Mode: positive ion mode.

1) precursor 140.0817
{"data": [[140.0819, 93, "C6H10N3O+ (precursor)"], [124.0758, 17], [122.0712, 49, "C6H8N3+ (H2O lost)"], [121.0399, 10], [116.9716, 75], [99.0917, 40], [99.0552, 16, "C4H7N2O+ (C2H3N lost)"], [98.0710, 67, "C4H8N3+ (C2H2O lost)"], [98.0598, 13, "C5H8NO+ (CH2N2 lost)"], [97.0759, 18, "C5H9N2+ (HNCO lost)"], [96.0682, 11], [95.0605, 100, "C5H7N2+ (CH3NO lost)"], [59.0608, 13, "C2H7N2+ (C4H3NO lost)"], [58.0656, 11, "C3H8N+ (C3H2N2O lost)"]]}
Annotation: Ion C6H10N3O+, likely [M+H]+ of C6H9N3O; structure open. Elutes at 10.5 min.

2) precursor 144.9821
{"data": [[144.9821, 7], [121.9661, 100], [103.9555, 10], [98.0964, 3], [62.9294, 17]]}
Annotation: Likely inorganic or metal-containing ion. Elutes at 10.6 min.

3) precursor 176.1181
{"data": [[176.1186, 54, "C10H14N3+ (precursor)"], [136.0481, 100], [135.0791, 70, "C7H9N3+•"], [134.0715, 28, "C7H8N3+ (C3H6 lost)"], [95.0603, 22, "C5H7N2+ (C5H7N lost)"], [94.0527, 12, "C5H6N2+•"], [93.0452, 10, "C5H5N2+ (C5H9N lost)"], [82.0528, 23]]}
Annotation: Tentative composition C10H14N3+. Elutes at 10.6 min.

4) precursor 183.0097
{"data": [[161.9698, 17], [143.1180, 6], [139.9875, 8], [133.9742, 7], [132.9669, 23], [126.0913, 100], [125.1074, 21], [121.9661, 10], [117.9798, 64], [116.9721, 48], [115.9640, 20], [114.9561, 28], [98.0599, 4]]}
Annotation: Likely inorganic or metal-containing ion. Elutes at 10.6 min.

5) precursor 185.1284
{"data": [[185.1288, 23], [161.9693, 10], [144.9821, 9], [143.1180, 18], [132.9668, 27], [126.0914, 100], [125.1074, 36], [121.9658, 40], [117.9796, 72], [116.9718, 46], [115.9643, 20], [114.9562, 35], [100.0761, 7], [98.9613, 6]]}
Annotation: Tentatively N-[3-(2-oxopyrrolidin-1-yl)propyl]acetamide, CC(=O)NCCCN1CCCC1=O (C9H16N2O2, [M+H]+). Some main peaks are unassigned, so the spectrum may be mixed. Elutes at 10.7 min.

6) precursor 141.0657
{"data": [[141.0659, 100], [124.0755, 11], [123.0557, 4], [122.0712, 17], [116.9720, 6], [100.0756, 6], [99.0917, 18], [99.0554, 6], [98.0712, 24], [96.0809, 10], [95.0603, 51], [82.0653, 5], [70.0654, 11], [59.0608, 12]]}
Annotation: Ion C6H9N2O2+, likely [M+H]+ of C6H8N2O2; structure open. Elutes at 10.8 min.

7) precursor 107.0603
{"data": [[107.0606, 28, "C6H7N2+ (precursor)"], [80.0494, 7, "C5H6N+ (HCN lost)"], [66.0342, 100, "C4H4N+ (C2H3N lost)"], [52.0567, 5]]}
Annotation: Tentative composition C6H7N2+. Elutes at 10.9 min.

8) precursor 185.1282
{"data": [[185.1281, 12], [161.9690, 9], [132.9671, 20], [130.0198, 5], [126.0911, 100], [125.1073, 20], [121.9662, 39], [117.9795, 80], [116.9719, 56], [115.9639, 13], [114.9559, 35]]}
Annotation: Tentatively N-[3-(2-oxopyrrolidin-1-yl)propyl]acetamide, CC(=O)NCCCN1CCCC1=O (C9H16N2O2, [M+H]+). Some main peaks are unassigned, so the spectrum may be mixed. Elutes at 11.3 min.

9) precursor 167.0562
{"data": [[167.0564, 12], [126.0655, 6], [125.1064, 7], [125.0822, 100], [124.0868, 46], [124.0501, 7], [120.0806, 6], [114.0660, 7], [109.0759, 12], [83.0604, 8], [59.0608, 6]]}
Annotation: Tentative composition C6H7N4O2+. This spectrum alone may not be enough to confirm it. Some main peaks are unassigned, so the spectrum may be mixed. Elutes at 11.5 min.

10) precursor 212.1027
{"data": [[212.1026, 100, "C9H14N3O3+ (precursor)"], [206.2845, 3], [194.0924, 16, "C9H12N3O2+ (H2O lost)"], [79.2510, 3], [64.8033, 2]]}
Annotation: Ion formula C9H14N3O3+; adduct and structure open. A better scan would help confirm this. Elutes at 11.5 min.

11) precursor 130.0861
{"data": [[130.0863, 39, "C6H12NO2+ (precursor)"], [112.0757, 65, "C6H10NO+ (H2O lost)"], [88.0951, 5], [88.0758, 26, "C4H10NO+ (C2H2O lost)"], [87.0917, 100], [85.0648, 7, "C5H9O+ (CH3NO lost)"], [84.0808, 70, "C5H10N+ (CH2O2 lost)"], [84.0446, 44, "C4H6NO+ (C2H6O lost)"], [74.0967, 29, "C4H12N+ (C2O2 lost)"], [71.0494, 7, "C4H7O+ (C2H5NO lost)"], [70.0654, 53, "C4H8N+ (C2H4O2 lost)"], [59.0608, 19], [57.0703, 15, "C4H9+ (C2H3NO2 lost)"], [56.0499, 96, "C3H6N+ (C3H6O2 lost)"]]}
Annotation: Ion C6H12NO2+, likely [M+H]+ of C6H11NO2; structure open. Elutes at 11.7 min.

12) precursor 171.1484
{"data": [[171.1489, 17, "C9H19N2O+ (precursor)"], [129.1023, 5, "C6H13N2O+ (C3H6 lost)"], [128.1432, 5, "C8H18N+ (HNCO lost)"], [112.0756, 8, "C6H10NO+ (C3H9N lost)"], [111.0916, 13, "C6H11N2+ (C3H8O lost)"], [101.0709, 7, "C4H9N2O+ (C5H10 lost)"], [100.1120, 100, "C6H14N+ (C3H5NO lost)"], [100.0754, 6, "C5H10NO+ (C4H9N lost)"], [89.0709, 8, "C3H9N2O+ (C6H10 lost)"], [85.0760, 7, "C4H9N2+ (C5H10O lost)"], [84.0444, 5, "C4H6NO+ (C5H13N lost)"], [72.0446, 8, "C3H6NO+ (C6H13N lost)"], [70.0654, 9, "C4H8N+"], [59.0608, 27, "C2H7N2+"]]}
Annotation: Ion C9H19N2O+, likely [M+H]+ of C9H18N2O; structure open. Elutes at 11.8 min.

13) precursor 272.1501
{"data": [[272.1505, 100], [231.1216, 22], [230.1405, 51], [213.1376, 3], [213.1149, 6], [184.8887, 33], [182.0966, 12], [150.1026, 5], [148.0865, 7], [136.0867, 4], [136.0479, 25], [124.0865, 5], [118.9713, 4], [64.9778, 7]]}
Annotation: Ion formula C14H18N5O+; adduct and structure open. Another ion of the same compound would help confirm this. Elutes at 11.8 min.

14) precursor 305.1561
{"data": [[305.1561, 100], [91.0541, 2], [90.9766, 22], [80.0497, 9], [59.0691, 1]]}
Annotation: Tentative composition C12H26NaO7+. Another ion of the same compound would help confirm this. Elutes at 11.8 min.

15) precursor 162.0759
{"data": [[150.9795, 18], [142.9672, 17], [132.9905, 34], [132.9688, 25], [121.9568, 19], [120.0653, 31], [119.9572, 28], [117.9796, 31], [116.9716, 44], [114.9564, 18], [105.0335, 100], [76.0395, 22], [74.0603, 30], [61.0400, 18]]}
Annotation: Ion C6H12NO4+, likely [M+H]+ of C6H11NO4; structure open. Some main peaks are unassigned, so the spectrum may be mixed. Elutes at 11.9 min.

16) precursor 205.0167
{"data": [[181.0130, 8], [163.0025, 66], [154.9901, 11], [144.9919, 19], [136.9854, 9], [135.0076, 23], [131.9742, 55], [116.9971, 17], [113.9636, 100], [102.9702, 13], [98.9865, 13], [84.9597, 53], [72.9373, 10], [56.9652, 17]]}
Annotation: Likely inorganic or metal-containing ion. Elutes at 12.0 min.

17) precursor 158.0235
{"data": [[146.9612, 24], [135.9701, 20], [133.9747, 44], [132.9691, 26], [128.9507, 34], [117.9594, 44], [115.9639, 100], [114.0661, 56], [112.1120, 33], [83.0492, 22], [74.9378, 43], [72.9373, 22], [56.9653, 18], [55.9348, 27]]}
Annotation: Likely inorganic or metal-containing ion. Elutes at 12.0 min.

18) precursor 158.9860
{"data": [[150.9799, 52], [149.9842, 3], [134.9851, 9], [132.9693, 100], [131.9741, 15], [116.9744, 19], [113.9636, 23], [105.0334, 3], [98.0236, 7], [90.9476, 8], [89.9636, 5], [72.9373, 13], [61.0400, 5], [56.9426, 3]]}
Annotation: Likely inorganic or metal-containing ion. Elutes at 12.0 min.

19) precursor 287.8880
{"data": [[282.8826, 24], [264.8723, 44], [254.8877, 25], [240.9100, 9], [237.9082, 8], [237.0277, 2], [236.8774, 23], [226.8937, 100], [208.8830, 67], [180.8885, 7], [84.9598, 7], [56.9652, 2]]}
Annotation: Likely inorganic or metal-containing ion. Elutes at 12.0 min.

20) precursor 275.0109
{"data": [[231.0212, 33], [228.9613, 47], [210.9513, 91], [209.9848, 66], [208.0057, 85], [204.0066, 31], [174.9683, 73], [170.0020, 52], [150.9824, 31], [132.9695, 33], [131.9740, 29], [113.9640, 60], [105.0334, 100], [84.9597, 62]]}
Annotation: Likely inorganic or metal-containing ion. Elutes at 12.1 min.

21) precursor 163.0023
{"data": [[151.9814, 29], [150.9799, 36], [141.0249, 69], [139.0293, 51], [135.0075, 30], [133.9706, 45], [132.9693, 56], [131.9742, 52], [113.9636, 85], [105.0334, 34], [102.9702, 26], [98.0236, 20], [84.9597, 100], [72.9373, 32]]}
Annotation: Likely inorganic or metal-containing ion. Elutes at 12.1 min.

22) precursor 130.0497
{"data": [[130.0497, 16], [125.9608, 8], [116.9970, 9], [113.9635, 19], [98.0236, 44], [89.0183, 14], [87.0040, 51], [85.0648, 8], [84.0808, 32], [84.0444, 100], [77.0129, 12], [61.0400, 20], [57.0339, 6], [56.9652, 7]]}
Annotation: Ion C5H8NO3+, likely [M+H]+ of C5H7NO3; structure open. Elutes at 12.5 min.

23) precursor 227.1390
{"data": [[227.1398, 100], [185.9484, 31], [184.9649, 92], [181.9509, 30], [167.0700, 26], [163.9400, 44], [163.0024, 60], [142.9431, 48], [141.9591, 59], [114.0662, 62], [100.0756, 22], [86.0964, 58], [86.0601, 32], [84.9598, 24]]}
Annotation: Tentative composition C11H19N2O3+. This spectrum alone may not be enough to confirm it. Some main peaks are unassigned, so the spectrum may be mixed. Elutes at 12.5 min.

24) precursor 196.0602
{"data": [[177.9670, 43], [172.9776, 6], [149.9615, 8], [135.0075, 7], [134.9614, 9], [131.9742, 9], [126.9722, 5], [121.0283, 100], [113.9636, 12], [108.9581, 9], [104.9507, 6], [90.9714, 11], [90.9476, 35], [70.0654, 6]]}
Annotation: Ion formula C9H10NO4+; adduct and structure open. Elutes at 12.5 min.

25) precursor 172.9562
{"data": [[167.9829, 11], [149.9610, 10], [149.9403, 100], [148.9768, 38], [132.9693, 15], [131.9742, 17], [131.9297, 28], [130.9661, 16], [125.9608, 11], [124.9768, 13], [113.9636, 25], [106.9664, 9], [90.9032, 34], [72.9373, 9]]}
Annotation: Likely inorganic or metal-containing ion. Elutes at 12.5 min.

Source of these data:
Source: Homo sapiens
Acquired on: Q Exactive
This injection: clinical group: type 1 diabetes, overweight; material: urine; method: C18 RP-UHPLC, positive mode, Q Exactive
Study: IIN - Seed Urine Data
